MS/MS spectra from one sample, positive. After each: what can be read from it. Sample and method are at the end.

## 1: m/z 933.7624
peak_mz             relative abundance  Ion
933.7643            100                 C59H101N2O6+ (precursor)
848.6774            9                   C54H90NO6+ loss of C5H11N
59.0640             4
59.0762             1
916.7266            1
583.4704            1                   C33H63N2O6+
875.7495            1                   C58H99O5+ loss of CH2N2O
359.1445            1                   C27H19O+
930.7480            1
873.7198            1
873.4280            1
873.4614            1
-> Ion formula probably C59H101N2O6+. Another ion of the same compound would help confirm this. Eluted at 9.7 min.

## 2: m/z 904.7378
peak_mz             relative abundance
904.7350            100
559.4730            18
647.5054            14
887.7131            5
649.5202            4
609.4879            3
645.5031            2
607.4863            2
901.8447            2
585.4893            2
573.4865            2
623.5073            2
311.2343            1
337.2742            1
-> Mass differences fit NH3 to 887.7131. Formula: undetermined. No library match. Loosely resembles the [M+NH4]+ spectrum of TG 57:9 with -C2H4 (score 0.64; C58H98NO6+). Eluted at 9.8 min.

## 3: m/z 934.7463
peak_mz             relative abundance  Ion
934.7484            100                 C59H100NO7+ (precursor)
623.5034            49                  C41H67O4+
625.5181            17                  C41H69O4+
917.7199            15
599.5032            5                   C39H67O4+
647.5026            5                   C43H67O4+
339.2876            4
613.4868            4
615.4934            3
649.5208            3                   C43H69O4+
899.7129            2                   C59H95O6+ loss of H2O + NH3
621.4909            2                   C41H65O4+
589.4844            2                   C37H65O5+
-> Ion C59H100NO7+, likely [M+NH4]+ of C59H96O7; structure open. Likely class: Glycerolipids. Eluted at 9.6 min.

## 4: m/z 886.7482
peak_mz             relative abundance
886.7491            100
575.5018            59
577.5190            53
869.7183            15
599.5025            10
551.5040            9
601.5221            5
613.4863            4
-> Composition C55H100NO7+; not identified further. Eluted at 9.8 min.

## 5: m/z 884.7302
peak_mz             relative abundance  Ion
884.7365            100                 C55H98NO7+ (precursor)
575.5037            72                  C37H67O4+
573.4883            44                  C37H65O4+
867.7065            22                  C55H95O7+ loss of NH3
549.4885            5                   C35H65O4+
611.4637            3
-> Ion formula probably C55H98NO7+. Eluted at 9.5 min.

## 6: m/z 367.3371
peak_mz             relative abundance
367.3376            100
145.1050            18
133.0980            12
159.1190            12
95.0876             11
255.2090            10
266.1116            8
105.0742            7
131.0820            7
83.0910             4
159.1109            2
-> Ion formula probably C27H43+. A better scan would help confirm this. Eluted at 9.4 min.

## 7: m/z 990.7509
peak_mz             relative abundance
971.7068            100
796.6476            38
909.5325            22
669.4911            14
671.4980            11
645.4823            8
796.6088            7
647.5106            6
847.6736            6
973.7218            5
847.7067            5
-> Ion formula probably C65H100NO6+. A better scan would help confirm this. Eluted at 9.7 min.

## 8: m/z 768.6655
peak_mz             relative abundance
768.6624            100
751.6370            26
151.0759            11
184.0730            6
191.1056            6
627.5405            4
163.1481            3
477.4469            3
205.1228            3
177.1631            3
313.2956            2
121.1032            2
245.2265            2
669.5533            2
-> By mass alone: 163.1481 C12H19+. Formula: undetermined. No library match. Eluted at 9.5 min.

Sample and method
Organism listed for the study: Homo sapiens/Rattus norvegicus
Sample metadata: method: QTOF positive mode
Data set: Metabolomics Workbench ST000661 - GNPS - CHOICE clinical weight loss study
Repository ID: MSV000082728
